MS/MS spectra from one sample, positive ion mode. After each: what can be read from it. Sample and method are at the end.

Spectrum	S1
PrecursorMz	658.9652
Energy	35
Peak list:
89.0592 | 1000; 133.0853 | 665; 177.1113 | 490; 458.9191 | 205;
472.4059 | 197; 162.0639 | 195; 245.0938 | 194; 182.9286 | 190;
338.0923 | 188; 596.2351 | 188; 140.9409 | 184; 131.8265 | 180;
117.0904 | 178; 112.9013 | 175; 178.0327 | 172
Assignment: Formula: undetermined. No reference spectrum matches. The spectrum may be mixed. RT 114 s.

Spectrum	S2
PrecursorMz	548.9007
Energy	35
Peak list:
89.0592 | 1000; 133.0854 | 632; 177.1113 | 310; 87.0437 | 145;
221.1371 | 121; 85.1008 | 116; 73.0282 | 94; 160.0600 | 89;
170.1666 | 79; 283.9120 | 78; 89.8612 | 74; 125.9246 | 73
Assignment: Formula: undetermined. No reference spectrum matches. The spectrum may be mixed. RT 111 s.

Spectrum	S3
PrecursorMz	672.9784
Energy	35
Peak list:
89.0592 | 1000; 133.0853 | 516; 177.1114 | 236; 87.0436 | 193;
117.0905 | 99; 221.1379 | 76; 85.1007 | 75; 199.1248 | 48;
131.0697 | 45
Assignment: Formula: undetermined. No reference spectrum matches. The spectrum may be mixed. RT 112 s.

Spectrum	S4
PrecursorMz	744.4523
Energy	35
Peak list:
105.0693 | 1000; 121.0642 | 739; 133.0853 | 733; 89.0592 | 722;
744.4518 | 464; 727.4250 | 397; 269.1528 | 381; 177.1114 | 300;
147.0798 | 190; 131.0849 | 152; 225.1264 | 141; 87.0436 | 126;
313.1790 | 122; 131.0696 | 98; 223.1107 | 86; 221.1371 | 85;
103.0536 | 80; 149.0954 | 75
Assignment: C38H66NO13+; most likely C38H62O13 as [M+NH4]+. No structure assigned. RT 112 s.
Peak formulas, by exact mass: 87.0436: C4H7O2+; 89.0592: C4H9O2+; 103.0536: C8H7+; 105.0693: C8H9+; 121.0642: C8H9O+; 131.0696: C6H11O3+; 131.0849: C10H11+; 133.0853: C6H13O3+; 147.0798: C10H11O+; 149.0954: C10H13O+; 177.1114: C8H17O4+; 221.1371: C10H21O5+; 223.1107: C16H15O+; 225.1264: C16H17O+; 269.1528: C18H21O2+; 313.1790: C20H25O3+; 744.4518: precursor

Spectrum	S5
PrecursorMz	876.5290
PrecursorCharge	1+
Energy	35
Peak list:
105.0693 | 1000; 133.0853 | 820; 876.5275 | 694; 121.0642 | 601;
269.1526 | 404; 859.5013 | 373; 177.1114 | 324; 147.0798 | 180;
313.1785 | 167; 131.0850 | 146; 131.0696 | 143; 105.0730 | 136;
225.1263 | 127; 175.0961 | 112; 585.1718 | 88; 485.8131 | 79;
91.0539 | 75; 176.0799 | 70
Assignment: Ion formula probably C44H78NO16+. RT 114 s.
Candidates for C44H74O16 [M+NH4]+, with the chance of each: OCCOCCOCCOCCOCCOCCOCCOCCOCCOCCOCCOCCOCCOCCOCCOc1ccc(CCc2ccccc2)cc1 (in silico): 6%; CC(c1ccccc1)c1ccc(OCCOCCOCCOCCOCCOCCOCCOCCOCCOCCOCCOCCOCCOCCOCCO)cc1 (in silico): 4%; none of these: 90%
Peak formulas, by exact mass: 91.0539: C7H7+; 105.0693: C8H9+; 121.0642: C8H9O+; 131.0696: C6H11O3+; 131.0850: C10H11+; 133.0853: C6H13O3+; 147.0798: C10H11O+; 175.0961: C8H15O4+; 177.1114: C8H17O4+; 225.1263: C16H17O+; 269.1526: C18H21O2+; 313.1785: C20H25O3+; 859.5013: C44H75O16+ loss of NH3; 876.5275: precursor

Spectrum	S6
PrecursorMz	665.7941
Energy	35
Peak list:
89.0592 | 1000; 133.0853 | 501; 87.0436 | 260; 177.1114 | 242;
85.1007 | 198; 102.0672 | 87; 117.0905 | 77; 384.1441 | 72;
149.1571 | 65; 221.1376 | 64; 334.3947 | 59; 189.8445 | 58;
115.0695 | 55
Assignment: Likely multiply charged ion. This ion alone may not settle the call. RT 118 s.

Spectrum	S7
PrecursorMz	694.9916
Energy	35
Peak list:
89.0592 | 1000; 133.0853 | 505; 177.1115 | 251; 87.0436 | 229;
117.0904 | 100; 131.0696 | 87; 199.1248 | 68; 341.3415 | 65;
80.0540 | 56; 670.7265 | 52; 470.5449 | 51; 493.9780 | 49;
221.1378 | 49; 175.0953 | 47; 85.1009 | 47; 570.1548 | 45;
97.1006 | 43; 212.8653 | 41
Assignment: Formula: undetermined. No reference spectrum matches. The spectrum may be mixed. RT 113 s.

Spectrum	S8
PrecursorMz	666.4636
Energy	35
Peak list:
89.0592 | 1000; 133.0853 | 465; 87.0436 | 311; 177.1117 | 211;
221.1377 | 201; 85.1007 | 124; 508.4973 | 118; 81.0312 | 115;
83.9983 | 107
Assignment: Formula: undetermined. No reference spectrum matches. The spectrum may be mixed. RT 118 s.

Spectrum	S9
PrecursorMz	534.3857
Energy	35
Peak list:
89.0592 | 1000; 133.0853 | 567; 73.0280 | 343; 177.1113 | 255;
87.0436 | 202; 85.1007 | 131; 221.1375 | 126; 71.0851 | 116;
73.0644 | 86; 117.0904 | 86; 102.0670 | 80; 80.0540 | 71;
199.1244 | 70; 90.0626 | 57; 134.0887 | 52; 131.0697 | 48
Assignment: Formula: undetermined. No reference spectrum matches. The spectrum may be mixed. RT 114 s.

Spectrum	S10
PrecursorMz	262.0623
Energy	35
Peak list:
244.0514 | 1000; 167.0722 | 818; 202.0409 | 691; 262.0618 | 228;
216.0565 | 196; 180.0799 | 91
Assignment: [M+H]+ of C14H12ClNO2, probably 3-(4-chlorophenyl)-3-pyridin-2-ylpropanoic acid, O=C(O)CC(c1ccc(Cl)cc1)c1ccccn1. RT 113 s.
Candidates for C14H12ClNO2 [M+H]+, with the chance of each: 3-(4-chlorophenyl)-3-pyridin-2-ylpropanoic acid, O=C(O)CC(c1ccc(Cl)cc1)c1ccccn1: 79%; none of these: 21%
Peak formulas, by exact mass: 167.0722: C12H9N+•; 180.0799: C13H10N+ loss of CH3ClO2; 202.0409: C12H9ClN+ loss of C2H4O2; 216.0565: C13H11ClN+ loss of CH2O2; 244.0514: C14H11ClNO+ loss of H2O; 262.0618: precursor

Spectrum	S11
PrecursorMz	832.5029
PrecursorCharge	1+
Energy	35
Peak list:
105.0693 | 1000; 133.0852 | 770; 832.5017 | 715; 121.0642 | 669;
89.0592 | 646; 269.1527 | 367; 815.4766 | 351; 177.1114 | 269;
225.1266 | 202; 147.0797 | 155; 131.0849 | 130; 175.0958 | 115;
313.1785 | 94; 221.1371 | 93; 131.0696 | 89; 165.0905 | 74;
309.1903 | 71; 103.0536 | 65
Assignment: C42H74NO15+; most likely C42H70O15 as [M+NH4]+. No structure assigned. RT 113 s.
Peak formulas, by exact mass: 89.0592: C4H9O2+; 103.0536: C8H7+; 105.0693: C8H9+; 121.0642: C8H9O+; 131.0696: C6H11O3+; 131.0849: C10H11+; 133.0852: C6H13O3+; 147.0797: C10H11O+; 165.0905: C10H13O2+; 175.0958: C8H15O4+; 177.1114: C8H17O4+; 221.1371: C10H21O5+; 225.1266: C16H17O+; 269.1527: C18H21O2+; 313.1785: C20H25O3+; 815.4766: C42H71O15+ loss of NH3; 832.5017: precursor

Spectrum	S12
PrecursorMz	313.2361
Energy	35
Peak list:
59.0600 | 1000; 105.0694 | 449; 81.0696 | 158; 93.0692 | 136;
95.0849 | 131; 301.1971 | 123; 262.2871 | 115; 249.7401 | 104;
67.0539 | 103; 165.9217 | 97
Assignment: Ion formula C18H33O4+; adduct and structure open. A better scan would help confirm this. RT 120 s.

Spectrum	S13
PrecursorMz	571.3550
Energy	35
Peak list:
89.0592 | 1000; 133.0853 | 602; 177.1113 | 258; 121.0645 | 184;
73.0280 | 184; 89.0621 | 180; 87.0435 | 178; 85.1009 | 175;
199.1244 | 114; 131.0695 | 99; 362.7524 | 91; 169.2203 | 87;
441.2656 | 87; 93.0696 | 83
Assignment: Formula: undetermined. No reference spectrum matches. The spectrum may be mixed. RT 121 s.

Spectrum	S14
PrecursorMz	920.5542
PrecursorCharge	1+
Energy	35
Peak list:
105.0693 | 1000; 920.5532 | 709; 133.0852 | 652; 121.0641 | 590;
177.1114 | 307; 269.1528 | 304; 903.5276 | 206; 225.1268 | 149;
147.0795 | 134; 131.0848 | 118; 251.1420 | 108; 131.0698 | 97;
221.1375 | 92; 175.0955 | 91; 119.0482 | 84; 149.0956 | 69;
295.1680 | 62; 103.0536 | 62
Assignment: Ion formula probably C46H82NO17+. RT 115 s.
Peak formulas, by exact mass: 103.0536: C8H7+; 105.0693: C8H9+; 119.0482: C8H7O+; 121.0641: C8H9O+; 131.0698: C6H11O3+; 131.0848: C10H11+; 133.0852: C6H13O3+; 147.0795: C10H11O+; 149.0956: C10H13O+; 175.0955: C8H15O4+; 177.1114: C8H17O4+; 221.1375: C10H21O5+; 225.1268: C16H17O+; 251.1420: C18H19O+; 269.1528: C18H21O2+; 295.1680: C20H23O2+; 903.5276: C46H79O17+ loss of NH3; 920.5532: precursor

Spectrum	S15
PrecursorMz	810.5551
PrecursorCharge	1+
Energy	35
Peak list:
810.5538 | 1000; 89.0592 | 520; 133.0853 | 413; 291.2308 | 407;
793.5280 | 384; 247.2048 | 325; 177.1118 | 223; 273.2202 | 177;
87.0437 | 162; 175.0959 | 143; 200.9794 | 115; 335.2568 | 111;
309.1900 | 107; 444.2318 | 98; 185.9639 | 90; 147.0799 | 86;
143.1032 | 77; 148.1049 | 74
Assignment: [M+NH4]+ of C41H76O14; best candidate, uncertain: CCCCCCCCCc1ccc(OCCOCCOCCOCCOCCOCCOCCOCCOCCOCCOCCOCCOCCO)cc1. RT 111 s.
Peak formulas, by exact mass: 87.0437: C4H7O2+; 89.0592: C4H9O2+; 133.0853: C6H13O3+; 147.0799: C10H11O+; 175.0959: C8H15O4+; 177.1118: C8H17O4+; 247.2048: C17H27O+; 273.2202: C19H29O+; 291.2308: C19H31O2+; 309.1900: C14H29O7+; 335.2568: C21H35O3+; 444.2318: C22H36O9+•; 793.5280: C41H77O14+ loss of NH3; 810.5538: precursor

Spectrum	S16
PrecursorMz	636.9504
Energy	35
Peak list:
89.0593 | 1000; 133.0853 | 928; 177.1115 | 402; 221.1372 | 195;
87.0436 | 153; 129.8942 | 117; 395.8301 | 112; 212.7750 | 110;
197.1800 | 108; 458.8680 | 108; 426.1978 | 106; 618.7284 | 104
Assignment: Formula: undetermined. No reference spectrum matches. The spectrum may be mixed. RT 113 s.

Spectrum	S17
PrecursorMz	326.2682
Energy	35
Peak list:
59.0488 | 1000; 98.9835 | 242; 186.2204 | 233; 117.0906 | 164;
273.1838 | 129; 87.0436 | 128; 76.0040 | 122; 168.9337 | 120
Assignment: Ion formula probably C19H36NO3+. RT 116 s.
Peak formulas, by exact mass: 59.0488: C3H7O+; 87.0436: C4H7O2+; 117.0906: C6H13O2+; 186.2204: C12H28N+

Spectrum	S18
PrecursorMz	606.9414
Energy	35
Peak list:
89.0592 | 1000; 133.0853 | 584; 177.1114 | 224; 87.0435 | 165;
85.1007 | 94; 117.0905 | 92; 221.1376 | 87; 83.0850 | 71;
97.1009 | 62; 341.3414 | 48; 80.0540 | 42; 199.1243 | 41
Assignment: Likely multiply charged ion. This ion alone may not settle the call. The spectrum may be mixed. RT 111 s.

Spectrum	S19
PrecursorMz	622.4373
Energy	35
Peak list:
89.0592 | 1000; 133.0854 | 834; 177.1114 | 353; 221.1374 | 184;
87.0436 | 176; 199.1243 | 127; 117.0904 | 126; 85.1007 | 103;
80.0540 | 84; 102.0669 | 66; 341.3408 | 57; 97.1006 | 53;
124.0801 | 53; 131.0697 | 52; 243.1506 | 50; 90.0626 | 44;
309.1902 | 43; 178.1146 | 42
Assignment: Formula: undetermined. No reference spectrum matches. The spectrum may be mixed. RT 116 s.

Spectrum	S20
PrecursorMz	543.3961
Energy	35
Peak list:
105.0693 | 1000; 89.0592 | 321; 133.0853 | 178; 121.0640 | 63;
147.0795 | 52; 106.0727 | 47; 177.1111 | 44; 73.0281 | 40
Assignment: Formula: undetermined. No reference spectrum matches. The spectrum may be mixed. RT 112 s.

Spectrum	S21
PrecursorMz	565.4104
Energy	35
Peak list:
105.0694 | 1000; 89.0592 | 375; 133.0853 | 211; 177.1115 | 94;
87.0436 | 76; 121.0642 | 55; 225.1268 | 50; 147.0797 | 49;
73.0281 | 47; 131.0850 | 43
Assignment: Likely multiply charged ion. This ion alone may not settle the call. RT 114 s.

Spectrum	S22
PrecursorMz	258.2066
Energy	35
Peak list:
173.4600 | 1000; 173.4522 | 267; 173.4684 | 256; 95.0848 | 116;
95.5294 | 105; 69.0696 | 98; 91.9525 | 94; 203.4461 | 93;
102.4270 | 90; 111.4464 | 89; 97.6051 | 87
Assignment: Ion formula probably C14H28NO3+. A better scan would help confirm this. Some main peaks are unassigned, so the spectrum may be mixed. RT 118 s.

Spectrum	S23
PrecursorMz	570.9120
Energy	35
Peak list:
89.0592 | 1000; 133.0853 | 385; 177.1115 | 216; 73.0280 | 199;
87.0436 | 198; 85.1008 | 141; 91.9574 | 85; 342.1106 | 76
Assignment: Formula candidates: C10H14KO21P2+, score 0.12. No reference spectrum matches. RT 112 s.

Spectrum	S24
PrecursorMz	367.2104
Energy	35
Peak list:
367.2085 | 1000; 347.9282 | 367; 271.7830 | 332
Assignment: Ion formula probably C20H31O6+. A better scan would help confirm this. RT 122 s.

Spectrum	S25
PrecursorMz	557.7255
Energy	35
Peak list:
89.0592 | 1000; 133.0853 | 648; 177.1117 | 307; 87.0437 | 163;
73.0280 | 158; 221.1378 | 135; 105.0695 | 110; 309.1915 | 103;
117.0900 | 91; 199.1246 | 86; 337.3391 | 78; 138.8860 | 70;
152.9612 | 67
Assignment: Formula: undetermined. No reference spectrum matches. The spectrum may be mixed. RT 115 s.

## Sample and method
Source: Homo sapiens
Instrument: Obitrap ID-X Tribrid
Clinical group: deceased body donor
Time: 219 days post-mortem
Material: tibial bone
Decomposition stage: Skeletonised
Method: HILIC, positive ESI, metabolomics
Dataset: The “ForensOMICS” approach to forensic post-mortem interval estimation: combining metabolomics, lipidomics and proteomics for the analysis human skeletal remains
